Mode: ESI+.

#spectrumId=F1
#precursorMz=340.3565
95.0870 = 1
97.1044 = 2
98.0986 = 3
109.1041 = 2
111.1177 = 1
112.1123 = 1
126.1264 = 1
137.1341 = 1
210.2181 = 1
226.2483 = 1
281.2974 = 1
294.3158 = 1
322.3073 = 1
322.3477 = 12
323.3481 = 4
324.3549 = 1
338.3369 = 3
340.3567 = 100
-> Ion C22H46NO+, likely [M+H]+ of C22H45NO; structure open. RT 563 s.
Possible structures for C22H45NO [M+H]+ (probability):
  28% 2-[[(Z)-icos-11-enyl]amino]ethanol, CCCCCCCCC=CCCCCCCCCCCNCCO
  6% 3-(nonadec-1-enylamino)propan-1-ol, CCCCCCCCCCCCCCCCCC=CNCCCO
  3% CCCCCCCCCCCCCCCCC1CCC(O)C(C)N1 (in silico)
  63% something else
Annotated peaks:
  m/z 95.0870 C7H11+
  m/z 111.1177 C8H15+
  m/z 112.1123 C7H14N+
  m/z 137.1341 C10H17+
  m/z 294.3158 C20H40N+
  m/z 322.3477 C22H44N+
  m/z 340.3567 C22H46NO+ precursor

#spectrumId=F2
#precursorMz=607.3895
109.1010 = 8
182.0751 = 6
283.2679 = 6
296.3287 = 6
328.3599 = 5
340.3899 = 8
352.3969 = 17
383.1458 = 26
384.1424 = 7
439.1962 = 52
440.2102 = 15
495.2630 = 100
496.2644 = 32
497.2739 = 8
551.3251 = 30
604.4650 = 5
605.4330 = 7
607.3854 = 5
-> Tentative composition C38H56O4P+. This scan alone may not settle the call. RT 574 s.

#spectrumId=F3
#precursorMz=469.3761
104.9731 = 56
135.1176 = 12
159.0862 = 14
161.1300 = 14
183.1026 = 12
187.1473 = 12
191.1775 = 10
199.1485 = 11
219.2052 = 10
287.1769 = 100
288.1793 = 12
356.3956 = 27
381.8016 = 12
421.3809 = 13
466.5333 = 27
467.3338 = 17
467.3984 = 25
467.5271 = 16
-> Formula candidates: C26H55NaO3P+ (score 0.21, explains 49%). Fragments with one fitting formula: 135.1176 C10H15+. RT 565 s.

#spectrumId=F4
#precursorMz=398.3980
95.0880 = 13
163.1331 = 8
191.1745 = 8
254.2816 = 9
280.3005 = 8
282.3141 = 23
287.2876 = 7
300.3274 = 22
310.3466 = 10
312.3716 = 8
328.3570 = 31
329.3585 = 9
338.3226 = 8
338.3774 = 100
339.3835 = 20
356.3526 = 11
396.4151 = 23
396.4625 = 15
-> Tentative composition C25H52NO2+. RT 604 s.
Annotated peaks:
  m/z 280.3005 C19H38N+
  m/z 300.3274 C19H42NO+
  m/z 310.3466 C21H44N+
  m/z 328.3570 C21H46NO+
  m/z 338.3774 C23H48N+
  m/z 356.3526 C22H46NO2+

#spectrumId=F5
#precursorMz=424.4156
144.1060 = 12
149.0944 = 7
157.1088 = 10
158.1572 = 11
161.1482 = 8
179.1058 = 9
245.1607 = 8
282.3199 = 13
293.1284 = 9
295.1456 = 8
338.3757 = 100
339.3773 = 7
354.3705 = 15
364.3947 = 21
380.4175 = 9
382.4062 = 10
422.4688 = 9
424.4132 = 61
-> Tentative composition C27H54NO2+. This scan alone may not settle the call. RT 605 s.

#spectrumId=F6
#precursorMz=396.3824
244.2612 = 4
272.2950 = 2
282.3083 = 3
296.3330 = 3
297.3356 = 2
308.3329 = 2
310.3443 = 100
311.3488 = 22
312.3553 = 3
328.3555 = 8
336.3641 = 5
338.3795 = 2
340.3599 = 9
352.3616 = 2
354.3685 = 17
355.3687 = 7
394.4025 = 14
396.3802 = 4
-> Tentative composition C25H50NO2+. This scan alone may not settle the call. RT 581 s.

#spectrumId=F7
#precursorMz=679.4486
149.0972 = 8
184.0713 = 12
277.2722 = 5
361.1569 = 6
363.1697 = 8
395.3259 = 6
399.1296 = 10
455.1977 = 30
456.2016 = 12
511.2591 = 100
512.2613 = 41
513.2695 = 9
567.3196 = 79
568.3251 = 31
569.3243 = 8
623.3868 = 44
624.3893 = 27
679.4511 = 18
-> Ion C42H64O5P+, likely [M+H]+ of C42H63O5P; structure open. RT 577 s.

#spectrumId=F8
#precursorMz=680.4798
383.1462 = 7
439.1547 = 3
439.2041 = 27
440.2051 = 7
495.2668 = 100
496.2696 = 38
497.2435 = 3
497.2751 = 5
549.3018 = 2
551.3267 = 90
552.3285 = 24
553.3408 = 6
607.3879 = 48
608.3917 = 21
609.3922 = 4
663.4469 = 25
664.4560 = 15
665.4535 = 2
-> Tentative composition C42H67NO4P+. Class: Organic phosphoric acids and derivatives. RT 617 s.
Annotated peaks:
  m/z 439.2041 C26H32O4P+
  m/z 495.2668 C30H40O4P+
  m/z 551.3267 C34H48O4P+
  m/z 664.4560 C41H63NO4P+

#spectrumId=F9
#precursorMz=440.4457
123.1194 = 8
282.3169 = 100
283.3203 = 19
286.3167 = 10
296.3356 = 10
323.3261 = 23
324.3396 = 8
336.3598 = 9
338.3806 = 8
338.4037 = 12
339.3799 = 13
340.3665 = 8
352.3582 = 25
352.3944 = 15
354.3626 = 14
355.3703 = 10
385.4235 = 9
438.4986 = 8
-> Tentative composition C28H58NO2+. RT 631 s.
Annotated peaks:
  m/z 282.3169 C19H40N+
  m/z 338.3806 C23H48N+
  m/z 352.3582 C23H46NO+
  m/z 352.3944 C24H50N+

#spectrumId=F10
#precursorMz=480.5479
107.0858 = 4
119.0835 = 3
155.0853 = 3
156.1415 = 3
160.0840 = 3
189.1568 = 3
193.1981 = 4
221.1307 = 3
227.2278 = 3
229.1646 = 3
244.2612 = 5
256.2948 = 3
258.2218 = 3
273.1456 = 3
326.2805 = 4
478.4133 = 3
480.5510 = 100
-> Tentative composition C33H70N+. This scan alone may not settle the call. RT 576 s.

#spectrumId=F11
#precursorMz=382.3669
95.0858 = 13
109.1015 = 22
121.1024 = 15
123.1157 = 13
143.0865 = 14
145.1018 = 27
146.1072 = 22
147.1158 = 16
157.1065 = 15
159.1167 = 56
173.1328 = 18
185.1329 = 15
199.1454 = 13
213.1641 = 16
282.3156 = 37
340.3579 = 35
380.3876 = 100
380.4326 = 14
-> Tentative composition C24H48NO2+. This scan alone may not settle the call. RT 564 s.

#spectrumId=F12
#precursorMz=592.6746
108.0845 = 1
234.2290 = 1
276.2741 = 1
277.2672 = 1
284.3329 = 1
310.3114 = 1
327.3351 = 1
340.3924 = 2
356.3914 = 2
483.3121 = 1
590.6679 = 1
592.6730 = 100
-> The ion is C41H86N+. This scan alone may not settle the call. RT 595 s.

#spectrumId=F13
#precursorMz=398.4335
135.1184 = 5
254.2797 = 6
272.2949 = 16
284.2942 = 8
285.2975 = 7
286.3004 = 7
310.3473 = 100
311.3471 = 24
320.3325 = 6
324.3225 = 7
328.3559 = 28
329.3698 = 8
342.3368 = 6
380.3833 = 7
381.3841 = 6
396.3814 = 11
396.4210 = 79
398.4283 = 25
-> The ion is C26H56NO+. This scan alone may not settle the call. RT 561 s.

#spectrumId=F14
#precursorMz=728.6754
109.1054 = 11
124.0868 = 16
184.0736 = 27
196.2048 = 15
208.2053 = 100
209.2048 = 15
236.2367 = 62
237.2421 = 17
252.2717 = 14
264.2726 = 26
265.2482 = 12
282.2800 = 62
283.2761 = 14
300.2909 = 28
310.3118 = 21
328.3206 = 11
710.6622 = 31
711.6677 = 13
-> Tentatively the lipid Cer 44:0;O5 (C44H89NO6, [M+H]+). RT 571 s.
Annotated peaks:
  m/z 184.0736 C9H12O4+•
  m/z 208.2053 C14H26N+
  m/z 236.2367 C16H30N+
  m/z 282.2800 C18H36NO+
  m/z 300.2909 C18H38NO2+
  m/z 310.3118 C20H40NO+
  m/z 328.3206 C20H42NO2+

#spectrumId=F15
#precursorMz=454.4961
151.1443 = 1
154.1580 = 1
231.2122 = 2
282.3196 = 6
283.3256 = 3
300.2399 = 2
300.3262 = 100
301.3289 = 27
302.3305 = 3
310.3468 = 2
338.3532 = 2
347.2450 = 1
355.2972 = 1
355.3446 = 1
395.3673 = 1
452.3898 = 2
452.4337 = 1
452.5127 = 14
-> Tentative composition C30H64NO+. RT 577 s.
Annotated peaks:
  m/z 300.3262 C19H42NO+

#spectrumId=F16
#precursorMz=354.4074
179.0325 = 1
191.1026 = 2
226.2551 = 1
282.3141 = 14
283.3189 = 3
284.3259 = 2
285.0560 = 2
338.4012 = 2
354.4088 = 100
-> The ion is C24H52N+. This scan alone may not settle the call. RT 620 s.

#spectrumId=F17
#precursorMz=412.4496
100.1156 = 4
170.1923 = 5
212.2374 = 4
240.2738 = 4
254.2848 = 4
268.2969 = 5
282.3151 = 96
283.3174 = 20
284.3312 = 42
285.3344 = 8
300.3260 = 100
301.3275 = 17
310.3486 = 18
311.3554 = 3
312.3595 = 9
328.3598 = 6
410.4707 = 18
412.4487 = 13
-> Tentative composition C27H58NO+. RT 606 s.
Annotated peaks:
  m/z 254.2848 C17H36N+
  m/z 282.3151 C19H40N+
  m/z 284.3312 C19H42N+
  m/z 300.3260 C19H42NO+
  m/z 310.3486 C21H44N+
  m/z 328.3598 C21H46NO+
  m/z 412.4487 C27H58NO+ precursor

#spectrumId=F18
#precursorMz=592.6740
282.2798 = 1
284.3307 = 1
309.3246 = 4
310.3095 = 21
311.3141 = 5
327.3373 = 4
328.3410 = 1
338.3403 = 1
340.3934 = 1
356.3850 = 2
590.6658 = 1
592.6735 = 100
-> Tentative composition C41H86N+. RT 564 s.

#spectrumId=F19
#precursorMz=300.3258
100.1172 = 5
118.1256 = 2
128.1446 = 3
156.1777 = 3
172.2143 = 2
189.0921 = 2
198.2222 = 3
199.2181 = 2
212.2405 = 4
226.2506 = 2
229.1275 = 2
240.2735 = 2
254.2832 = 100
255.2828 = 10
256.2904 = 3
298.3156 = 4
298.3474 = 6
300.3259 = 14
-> Formula candidates: C19H42NO+ (score 0.33, explains 31%). RT 564 s.

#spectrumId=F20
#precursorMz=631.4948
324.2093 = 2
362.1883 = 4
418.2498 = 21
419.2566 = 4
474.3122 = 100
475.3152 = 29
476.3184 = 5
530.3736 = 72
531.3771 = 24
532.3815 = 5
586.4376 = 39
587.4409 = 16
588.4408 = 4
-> Tentative composition C37H68NaO6+. This scan alone may not settle the call. Some main peaks are unassigned, so the spectrum may be mixed. RT 580 s.

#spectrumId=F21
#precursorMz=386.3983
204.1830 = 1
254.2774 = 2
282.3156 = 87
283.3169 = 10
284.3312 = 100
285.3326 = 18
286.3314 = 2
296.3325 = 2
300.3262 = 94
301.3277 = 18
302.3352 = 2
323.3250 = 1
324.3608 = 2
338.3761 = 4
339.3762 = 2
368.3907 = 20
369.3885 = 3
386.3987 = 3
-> Ion C24H52NO2+, likely [M+H]+ of C24H51NO2; structure open. RT 562 s.
Annotated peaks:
  m/z 282.3156 C19H40N+
  m/z 284.3312 C19H42N+
  m/z 300.3262 C19H42NO+
  m/z 368.3907 C24H50NO+
  m/z 386.3987 C24H52NO2+ precursor

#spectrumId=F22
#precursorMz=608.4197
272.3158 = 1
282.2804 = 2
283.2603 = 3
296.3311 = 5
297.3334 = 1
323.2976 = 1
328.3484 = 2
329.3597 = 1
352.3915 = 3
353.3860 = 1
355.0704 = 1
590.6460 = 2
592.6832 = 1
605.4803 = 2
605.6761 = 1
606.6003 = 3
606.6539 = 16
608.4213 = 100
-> Tentative composition C36H60NNaO3P+. Another ion of the same compound would help confirm this. RT 582 s.

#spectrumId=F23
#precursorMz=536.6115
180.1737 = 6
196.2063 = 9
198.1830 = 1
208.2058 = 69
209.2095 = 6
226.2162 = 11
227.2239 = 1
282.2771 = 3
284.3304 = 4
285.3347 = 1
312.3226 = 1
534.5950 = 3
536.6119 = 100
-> The ion is C37H78N+. RT 593 s.

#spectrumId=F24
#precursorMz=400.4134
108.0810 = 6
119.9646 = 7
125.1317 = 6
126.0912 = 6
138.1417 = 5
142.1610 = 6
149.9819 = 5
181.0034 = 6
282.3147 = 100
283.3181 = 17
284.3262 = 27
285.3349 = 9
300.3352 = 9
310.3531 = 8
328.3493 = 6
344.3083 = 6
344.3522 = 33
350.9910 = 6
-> Tentative composition C25H54NO2+. This scan alone may not settle the call. RT 621 s.
Annotated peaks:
  m/z 125.1317 C9H17+
  m/z 282.3147 C19H40N+
  m/z 344.3522 C21H46NO2+

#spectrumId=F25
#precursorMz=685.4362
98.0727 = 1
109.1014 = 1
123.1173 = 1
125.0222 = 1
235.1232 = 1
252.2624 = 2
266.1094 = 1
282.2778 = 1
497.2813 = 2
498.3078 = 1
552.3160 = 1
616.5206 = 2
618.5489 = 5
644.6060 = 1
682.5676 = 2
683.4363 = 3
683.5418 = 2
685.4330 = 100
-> The ion is C42H63NaO4P+. Another ion of the same compound would help confirm this. RT 610 s.

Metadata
Organism: Trachymyrmex septentrionalis
MS platform: maXis
Material: ants
Extract: dichloromethane:methanol 2:1
Method: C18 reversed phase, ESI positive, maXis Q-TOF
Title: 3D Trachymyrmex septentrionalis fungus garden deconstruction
Tags: Trachymyrmex septentrionalis, Fungus garden
MassIVE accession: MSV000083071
